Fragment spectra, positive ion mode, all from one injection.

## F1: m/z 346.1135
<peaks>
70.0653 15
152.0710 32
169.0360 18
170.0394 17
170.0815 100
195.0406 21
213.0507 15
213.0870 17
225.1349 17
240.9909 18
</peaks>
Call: Tentative composition C14H20NO9+. Energy setting: 25.
Fragment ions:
- 70.0653 = C4H8N+
- 152.0710 = C8H10NO2+
- 170.0815 = C8H12NO3+

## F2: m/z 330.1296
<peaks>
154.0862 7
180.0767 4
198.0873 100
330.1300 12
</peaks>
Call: Losses from the precursor: C5H8O4 to 198.0873. Ranked ion formulas (unconfirmed): C13H20N3O7+ (score 0.80, explains 91%). Top candidate: [M+H]+ of C13H19N3O7. Assuming C13H20N3O7+: fragment formulas: 198.0873 C8H12N3O3+, 180.0767 C8H10N3O2+, 154.0862 C8H12NO2+. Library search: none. Energy setting: 20.

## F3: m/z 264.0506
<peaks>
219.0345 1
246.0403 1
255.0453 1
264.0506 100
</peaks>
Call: Ion formula C12H10NO6+; adduct and structure open. Energy setting: 10.

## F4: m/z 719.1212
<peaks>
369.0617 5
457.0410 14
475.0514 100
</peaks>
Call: Ranked ion formulas (unconfirmed): C30H27N2O19+ (score 0.32, explains 100%); C33H28NaO17+ (score 0.14, explains 100%). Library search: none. Energy setting: 15.

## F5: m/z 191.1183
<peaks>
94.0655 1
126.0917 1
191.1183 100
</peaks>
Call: Likely formula C11H14N2O ([M+H]+, ion C11H15N2O+). A better scan would help confirm this. Energy setting: 15.
Fragment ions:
- 94.0655 = C6H8N+ (C5H7NO lost)
- 126.0917 = C7H12NO+ (C4H3N lost)
- 191.1183 = C11H15N2O+ (precursor)

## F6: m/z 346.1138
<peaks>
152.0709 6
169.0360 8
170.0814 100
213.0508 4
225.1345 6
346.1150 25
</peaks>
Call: Likely formula C14H19NO9 ([M+H]+, ion C14H20NO9+). Energy setting: 15.
Fragment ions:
- 152.0709 = C8H10NO2+
- 170.0814 = C8H12NO3+
- 346.1150 = C14H20NO9+ (precursor)

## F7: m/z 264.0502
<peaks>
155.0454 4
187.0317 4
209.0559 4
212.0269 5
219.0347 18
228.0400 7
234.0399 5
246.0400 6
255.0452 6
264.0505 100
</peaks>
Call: Ion formula C12H10NO6+; adduct and structure open. A better scan would help confirm this. Energy setting: 20.

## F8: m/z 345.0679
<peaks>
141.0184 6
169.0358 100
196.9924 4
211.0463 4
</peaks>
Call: Tentative composition C10H17O13+. May be an in-source fragment. Energy setting: 25.

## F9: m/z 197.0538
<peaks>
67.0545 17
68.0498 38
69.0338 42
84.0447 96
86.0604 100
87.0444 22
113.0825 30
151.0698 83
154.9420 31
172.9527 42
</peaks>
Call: Low-mass fragments fit 87.0444 C4H7O2+, 86.0604 C4H8NO+, 84.0447 C4H6NO+, 69.0338 C4H5O+, 68.0498 C4H6N+. No formula scored well. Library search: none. Energy setting: 40.

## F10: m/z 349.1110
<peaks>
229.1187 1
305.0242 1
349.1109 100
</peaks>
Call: Ion formula C12H22NaO10+; adduct and structure open. A better scan would help confirm this. Energy setting: 10.

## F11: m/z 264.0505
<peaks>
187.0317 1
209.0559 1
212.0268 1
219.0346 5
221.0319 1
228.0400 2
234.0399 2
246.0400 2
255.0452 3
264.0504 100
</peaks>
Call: Ion formula C12H10NO6+; adduct and structure open. A better scan would help confirm this. Energy setting: 15.

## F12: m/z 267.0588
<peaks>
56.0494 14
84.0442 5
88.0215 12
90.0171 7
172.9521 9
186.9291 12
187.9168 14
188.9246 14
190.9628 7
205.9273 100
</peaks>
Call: Low-mass fragments fit 84.0442 C4H6NO+, 56.0494 C3H6N+. No formula scored well. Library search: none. Energy setting: 50.

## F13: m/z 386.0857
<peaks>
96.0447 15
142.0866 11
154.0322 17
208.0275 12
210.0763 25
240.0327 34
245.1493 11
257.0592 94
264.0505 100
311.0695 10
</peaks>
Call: Low-mass fragments fit 142.0866 C7H12NO2+, 96.0447 C5H6NO+. No formula scored well. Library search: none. Energy setting: 20.

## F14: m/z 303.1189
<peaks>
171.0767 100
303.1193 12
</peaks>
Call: Tentative composition C12H19N2O7+. Energy setting: 20.
Fragment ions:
- 171.0767 = C7H11N2O3+
- 303.1193 = C12H19N2O7+ (precursor)
Possible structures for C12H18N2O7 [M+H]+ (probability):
- O=c1[nH]c(=O)n(C2OC(CO)C(O)C2O)cc1CCCO (22%)
- COCCc1cn(C2OC(CO)C(O)C2O)c(=O)[nH]c1=O (5%)
- Cc1cn(C2OC(CO)C(O)C2O)c(=O)n(CCO)c1=O (in silico) (5%)
- something else (68%)

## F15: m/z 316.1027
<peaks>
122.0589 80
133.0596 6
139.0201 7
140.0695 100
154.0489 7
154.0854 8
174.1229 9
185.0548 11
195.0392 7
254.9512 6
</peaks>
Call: Tentative composition C13H18NO8+. A better scan would help confirm this. Energy setting: 25.

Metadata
Study organism: Homo sapiens
Title: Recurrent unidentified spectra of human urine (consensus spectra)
